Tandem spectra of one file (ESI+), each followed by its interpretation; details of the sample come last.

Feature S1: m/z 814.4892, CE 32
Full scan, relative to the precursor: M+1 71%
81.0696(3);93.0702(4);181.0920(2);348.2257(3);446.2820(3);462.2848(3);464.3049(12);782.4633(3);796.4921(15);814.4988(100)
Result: Losses from the precursor: CH4O to 782.4633. By mass alone: 93.0702 C7H9+, 81.0696 C6H9+. Retention 12.8 min.

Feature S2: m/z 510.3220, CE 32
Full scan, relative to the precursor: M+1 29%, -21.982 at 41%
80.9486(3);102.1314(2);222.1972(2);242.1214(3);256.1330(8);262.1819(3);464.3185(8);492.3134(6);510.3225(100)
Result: Ion formula probably C31H44NO5+. Retention 13.0 min.

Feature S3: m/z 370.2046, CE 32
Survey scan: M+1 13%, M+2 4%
86.0057(5) C3H4NS+;116.0709(13) C5H10NO2+;119.0857(5) C9H11+;132.0116(43) C4H6NO2S+;189.1651(6);192.0325(7) C6H10NO4S+;264.1772(9);310.1835(32) C17H28NO2S+ (loss of C2H4O2);324.1988(24) C18H30NO2S+ (loss of CH2O2);370.2048(100) precursor
Result: C19H32NO4S+; most likely C19H31NO4S as [M+H]+. No structure assigned. Likely class: Carboxylic acids and derivatives. Confidence 0.88. Retention 13.5 min.

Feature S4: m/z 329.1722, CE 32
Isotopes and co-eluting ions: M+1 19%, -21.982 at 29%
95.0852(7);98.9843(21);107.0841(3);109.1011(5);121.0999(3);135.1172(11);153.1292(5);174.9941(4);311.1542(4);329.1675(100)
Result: Ranked ion formulas (unconfirmed): C13H30O7P+ (score 0.37, explains 46%). By mass alone: 135.1172 C10H15+, 109.1011 C8H13+, 95.0852 C7H11+. Retention 13.4 min.

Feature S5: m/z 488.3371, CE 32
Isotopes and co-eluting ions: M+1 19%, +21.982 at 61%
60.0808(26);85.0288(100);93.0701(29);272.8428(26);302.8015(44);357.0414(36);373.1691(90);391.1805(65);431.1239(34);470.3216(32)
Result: Ion formula probably C29H46NO5+. Retention 13.0 min.

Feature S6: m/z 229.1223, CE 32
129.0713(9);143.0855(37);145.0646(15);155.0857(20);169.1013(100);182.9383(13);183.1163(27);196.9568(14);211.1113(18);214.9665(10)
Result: Ranked ion formulas (unconfirmed): C15H17O2+ (score 0.92, explains 49%). Assuming C15H17O2+: peaks explained: 211.1113 C15H15O+, 183.1163 C14H15+, 169.1013 C13H13+, 155.0857 C12H11+, 145.0646 C10H9O+, 143.0855 C11H11+. Losses from the precursor: C2H4O2 to 169.1013. The spectrum may be mixed. Retention 12.9 min.

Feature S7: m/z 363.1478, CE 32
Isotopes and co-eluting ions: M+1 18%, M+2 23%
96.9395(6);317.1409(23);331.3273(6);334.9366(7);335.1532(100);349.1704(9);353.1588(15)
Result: Ranked ion formulas (unconfirmed): C16H27O7S+ (score 0.41, explains 51%). Losses from the precursor: CO to 335.1532. Retention 13.9 min.

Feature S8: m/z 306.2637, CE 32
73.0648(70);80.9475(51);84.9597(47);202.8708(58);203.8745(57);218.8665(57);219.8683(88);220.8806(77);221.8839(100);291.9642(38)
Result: Ion formula probably C16H36NO4+. Another ion of the same compound would help confirm this. Some main peaks are unassigned, so the spectrum may be mixed. Retention 13.8 min.

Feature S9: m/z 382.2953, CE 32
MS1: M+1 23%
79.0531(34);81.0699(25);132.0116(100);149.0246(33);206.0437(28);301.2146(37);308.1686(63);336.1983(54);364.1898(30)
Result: Ion formula probably C22H40NO4+. Retention 13.2 min.

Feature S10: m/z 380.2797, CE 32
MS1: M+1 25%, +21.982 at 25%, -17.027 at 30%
64.4475(26);78.8221(25);100.1120(100) C6H14N+
Result: Ion formula probably C22H38NO4+. A better scan would help confirm this. Confidence 0.85. Retention 12.9 min.

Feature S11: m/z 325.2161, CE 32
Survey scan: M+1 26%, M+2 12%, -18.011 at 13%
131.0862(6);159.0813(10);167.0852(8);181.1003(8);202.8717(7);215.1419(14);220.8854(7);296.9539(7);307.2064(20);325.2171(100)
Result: Composition C22H29O2+; not identified further. A better scan would help confirm this. Retention 13.0 min.

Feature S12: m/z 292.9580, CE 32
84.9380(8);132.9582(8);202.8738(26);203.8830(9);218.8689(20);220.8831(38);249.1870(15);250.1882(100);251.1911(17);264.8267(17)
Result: Reads as inorganic or metal-containing ion. Confidence 0.65. The spectrum may be mixed. Retention 13.8 min.

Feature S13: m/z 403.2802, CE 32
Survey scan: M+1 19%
77.1042(4);226.2163(100) C14H28NO+;371.2260(6);389.1645(16)
Result: Tentatively CCCCCCCCCCCC(=O)NCCN(CCOCC(=O)O)CC(=O)O or a related isomer (C20H38N2O6, [M+H]+). Confidence 0.56. Retention 13.7 min.
Chance of each structure for C20H38N2O6 [M+H]+: CCCCCCCCCCCC(=O)NCCN(CCOCC(=O)O)CC(=O)O (56%) | not listed (44%)

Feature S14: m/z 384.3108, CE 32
80.9474(17);85.0285(69) C4H5O2+;366.2149(21);384.3077(100) precursor
Result: Ion formula probably C22H42NO4+. Likely class: Fatty Acyls. Confidence 0.82. The spectrum may be mixed. Retention 13.6 min.

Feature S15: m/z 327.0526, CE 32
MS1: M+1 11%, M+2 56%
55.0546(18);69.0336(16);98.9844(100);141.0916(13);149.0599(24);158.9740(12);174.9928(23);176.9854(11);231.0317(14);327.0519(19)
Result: By mass alone: 141.0916 C8H13O2+, 69.0336 C4H5O+, 55.0546 C4H7+. Retention 12.7 min.

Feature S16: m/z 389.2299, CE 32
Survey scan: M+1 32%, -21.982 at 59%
255.1368(4);325.2164(3);353.2132(5);357.2036(100) C20H30NaO4+ (loss of CH4O);371.2230(10)
Result: C21H34NaO5+; most likely C21H34O5 as [M+Na]+. No structure assigned. Confidence 0.89. Retention 13.6 min.

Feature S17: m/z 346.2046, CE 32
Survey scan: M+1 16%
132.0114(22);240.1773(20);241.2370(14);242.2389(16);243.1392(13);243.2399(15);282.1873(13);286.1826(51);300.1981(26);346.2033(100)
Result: Composition C17H32NO4S+; not identified further. A better scan would help confirm this. Retention 13.5 min.

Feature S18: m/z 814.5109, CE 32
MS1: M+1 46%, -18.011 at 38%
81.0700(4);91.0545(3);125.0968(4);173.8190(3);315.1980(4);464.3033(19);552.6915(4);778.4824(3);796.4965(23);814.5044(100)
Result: By mass alone: 91.0545 C7H7+, 81.0700 C6H9+. Retention 12.8 min.

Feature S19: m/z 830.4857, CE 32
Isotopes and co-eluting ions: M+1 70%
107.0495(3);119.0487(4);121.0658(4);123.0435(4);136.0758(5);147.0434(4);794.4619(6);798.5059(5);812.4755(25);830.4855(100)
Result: Losses from the precursor: H2O to 812.4755. By mass alone: 136.0758 C8H10NO+, 107.0495 C7H7O+. Often a marker: 136.0758 (tyrosine immonium); isomers are possible. Retention 12.8 min.

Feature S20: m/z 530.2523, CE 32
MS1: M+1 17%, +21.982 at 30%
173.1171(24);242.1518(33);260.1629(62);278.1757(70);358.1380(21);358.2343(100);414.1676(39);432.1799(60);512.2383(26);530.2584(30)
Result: Ranked ion formulas (unconfirmed): C25H41NO9P+ (score 0.78, explains 89%). If right, neutral C25H40NO9P, [M+H]+. Assuming C25H41NO9P+: peaks explained: 432.1799 C19H31NO8P+, 414.1676 C19H29NO7P+, 278.1757 C16H24NO3+, 242.1518 C9H25NO4P+, 173.1171 C9H17O3+. Retention 12.8 min.

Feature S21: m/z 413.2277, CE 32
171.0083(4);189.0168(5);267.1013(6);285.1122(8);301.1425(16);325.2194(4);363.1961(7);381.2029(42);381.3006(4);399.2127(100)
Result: Losses from the precursor: CH4O to 381.2029. The spectrum may be mixed. Retention 13.2 min.

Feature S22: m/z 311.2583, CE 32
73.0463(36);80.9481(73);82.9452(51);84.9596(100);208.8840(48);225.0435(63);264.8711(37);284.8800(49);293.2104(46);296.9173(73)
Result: Composition C19H35O3+; not identified further. A better scan would help confirm this. The spectrum may be mixed. Retention 14.2 min.

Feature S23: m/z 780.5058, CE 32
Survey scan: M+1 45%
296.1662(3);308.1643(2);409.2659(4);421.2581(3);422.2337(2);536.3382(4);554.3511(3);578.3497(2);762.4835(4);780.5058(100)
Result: No annotation. Retention 12.8 min.

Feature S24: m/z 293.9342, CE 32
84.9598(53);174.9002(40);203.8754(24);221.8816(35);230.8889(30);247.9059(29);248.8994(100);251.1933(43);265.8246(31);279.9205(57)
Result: Reads as inorganic or metal-containing ion. Confidence 0.65. The spectrum may be mixed. Retention 13.8 min.

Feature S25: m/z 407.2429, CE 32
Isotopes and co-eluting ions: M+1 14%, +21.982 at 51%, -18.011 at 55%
139.1124(10) C9H15O+;183.1018(36) C10H15O3+;207.1373(16) C13H19O2+;325.2190(11);343.2288(9);353.2107(27) C23H29O3+ (loss of 3 H2O);371.2227(25) C23H31O4+ (loss of 2 H2O);375.1791(19);393.1872(29);407.2431(100) precursor
Result: C23H35O6+; most likely C23H34O6 as [M+H]+. No structure assigned. Confidence 0.84. Retention 12.7 min.

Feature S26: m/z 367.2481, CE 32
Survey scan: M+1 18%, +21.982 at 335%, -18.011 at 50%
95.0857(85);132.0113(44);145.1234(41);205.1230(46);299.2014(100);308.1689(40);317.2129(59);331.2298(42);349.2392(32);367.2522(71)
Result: By mass alone: 95.0857 C7H11+. Retention 12.8 min.

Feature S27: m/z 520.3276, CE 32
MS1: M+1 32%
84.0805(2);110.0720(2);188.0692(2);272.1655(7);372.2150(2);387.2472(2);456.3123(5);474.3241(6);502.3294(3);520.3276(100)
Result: Losses from the precursor: CH2O2 + H2O to 456.3123. By mass alone: 84.0805 C5H10N+. Often a marker: 84.0805 (lysine or pipecolate immonium); isomers are possible. Retention 12.7 min.

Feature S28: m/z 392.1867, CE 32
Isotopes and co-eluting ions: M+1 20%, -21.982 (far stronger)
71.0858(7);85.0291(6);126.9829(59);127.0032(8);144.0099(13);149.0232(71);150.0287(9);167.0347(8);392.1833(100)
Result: Ranked ion formulas (unconfirmed): C19H31NNaO4S+ (score 0.15, explains 89%). By mass alone: 127.0032 C5H3O4+, 85.0291 C4H5O2+, 71.0858 C5H11+. Retention 13.4 min.

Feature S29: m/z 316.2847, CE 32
57.0702(29) C4H9+;70.0653(33) C4H8N+;71.0856(18) C5H11+;79.0738(13);79.0856(9);85.1012(10) C6H13+;88.0758(91) C4H10NO+;102.0915(21) C5H12NO+;106.0864(100) C4H12NO2+;298.3105(53)
Result: C18H38NO3+; most likely C18H37NO3 as [M+H]+. No structure assigned. Likely class: Fatty Acyls. Confidence 0.76. The spectrum may be mixed. Retention 13.6 min.
Chance of each structure for C18H37NO3 [M+H]+: N,N-bis(2-hydroxyethyl)tetradecanamide, CCCCCCCCCCCCCC(=O)N(CCO)CCO (50%) | not listed (50%)

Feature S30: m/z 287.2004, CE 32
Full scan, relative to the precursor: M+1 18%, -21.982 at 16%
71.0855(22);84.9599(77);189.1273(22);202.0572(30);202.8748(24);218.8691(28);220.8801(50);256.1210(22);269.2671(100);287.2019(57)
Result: Composition C19H27O2+; not identified further. A better scan would help confirm this. Some main peaks are unassigned, so the spectrum may be mixed. Retention 12.8 min.

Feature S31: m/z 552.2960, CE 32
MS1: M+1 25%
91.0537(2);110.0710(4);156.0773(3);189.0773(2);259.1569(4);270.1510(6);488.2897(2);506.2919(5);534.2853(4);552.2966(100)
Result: Losses from the precursor: H2O to 534.2853, CH2O2 to 506.2919. By mass alone: 156.0773 C6H10N3O2+, 110.0710 C5H8N3+. Often a marker: 110.0710 (histidine immonium); isomers are possible. Retention 12.8 min.

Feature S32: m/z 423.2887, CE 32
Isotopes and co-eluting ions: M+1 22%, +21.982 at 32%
183.1747(3);240.2323(100) C15H30NO+
Result: [M+H]+ of C20H42N2O5S; probably CCCCCCCCCCCC(=O)NCCC[N+](C)(C)CC(O)CS(=O)(=O)[O-] or a near isomer. Likely class: Fatty Acyls. Confidence 0.77. Retention 13.4 min.
Chance of each structure for C20H42N2O5S [M+H]+: CCCCCCCCCCCC(=O)NCCC[N+](C)(C)CC(O)CS(=O)(=O)[O-] (77%) | not listed (23%)

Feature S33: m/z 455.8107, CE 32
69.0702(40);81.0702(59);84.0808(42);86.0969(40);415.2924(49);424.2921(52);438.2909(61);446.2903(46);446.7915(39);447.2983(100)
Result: By mass alone: 86.0969 C5H12N+, 84.0808 C5H10N+, 81.0702 C6H9+, 69.0702 C5H9+. Often a marker: 86.0969 (leucine or isoleucine immonium), 84.0808 (lysine or pipecolate immonium); isomers are possible. The spectrum may be mixed. Retention 13.5 min.

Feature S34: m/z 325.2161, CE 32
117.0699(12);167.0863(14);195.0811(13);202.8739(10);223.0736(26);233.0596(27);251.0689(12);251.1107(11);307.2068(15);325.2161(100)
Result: Composition C22H29O2+; not identified further. A better scan would help confirm this. The spectrum may be mixed. Retention 13.6 min.

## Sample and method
Organism or sample type: Homo sapiens
Acquired on: Thermo Q Exactive HF-X Orbitrap
Study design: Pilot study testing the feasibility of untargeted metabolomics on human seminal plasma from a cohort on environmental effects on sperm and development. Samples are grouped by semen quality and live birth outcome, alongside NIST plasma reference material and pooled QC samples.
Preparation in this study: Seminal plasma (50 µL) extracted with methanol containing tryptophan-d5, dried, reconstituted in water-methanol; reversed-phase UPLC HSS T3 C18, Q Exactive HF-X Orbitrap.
Clinical group: low semen quality
Material: seminal plasma
Birth outcome: Not-live birth
Run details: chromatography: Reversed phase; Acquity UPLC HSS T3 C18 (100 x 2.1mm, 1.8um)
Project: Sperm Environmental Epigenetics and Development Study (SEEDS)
